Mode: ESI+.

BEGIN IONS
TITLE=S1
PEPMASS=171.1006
171.1000 100 C9H15O3+ (precursor)
111.0439 25 C6H7O2+ (loss of C3H8O)
101.0217 19
107.0847 16 C8H11+ (loss of CH2O2 + H2O)
93.0699 14 C7H9+ (loss of C2H6O3)
99.0428 12 C5H7O2+ (loss of C4H8O)
79.0551 11 C6H7+ (loss of C3H8O3)
83.0496 7 C5H7O+ (loss of C4H8O2)
150.0174 7
135.0799 7 C9H11O+ (loss of 2 H2O)
97.0275 6 C5H5O2+ (loss of C4H10O)
120.0593 6
81.0690 6 C6H9+ (loss of C3H6O3)
115.0762 5 C6H11O2+ (loss of C3H4O)
111.0822 4
108.0872 4
162.0090 3
99.0040 3
END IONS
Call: Tentative composition C9H15O3+. Estimated probability 0.79. Elutes at 250 s.
Ranked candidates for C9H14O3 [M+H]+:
  0.13 5-(3-methylbutanoyl)oxolan-2-one, CC(C)CC(=O)C1CCC(=O)O1
  0.07 5-[(1R)-1-hydroxybutyl]-3-methylideneoxolan-2-one, C=C1CC(C(O)CCC)OC1=O
  0.05 3-(1-Hydroxy-2-methylproyl)-4-methyl-2(5H)-furanone, CC1=C(C(O)C(C)C)C(=O)OC1
  0.75 something else

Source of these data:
Organism: Homo sapiens
Mass spectrometer: maXis
Preparation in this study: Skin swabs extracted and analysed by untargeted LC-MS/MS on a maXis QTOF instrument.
Clinical group: psoriasis
Material: skin swab
Study: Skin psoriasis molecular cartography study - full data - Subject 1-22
Tags: Skin, Psoriasis
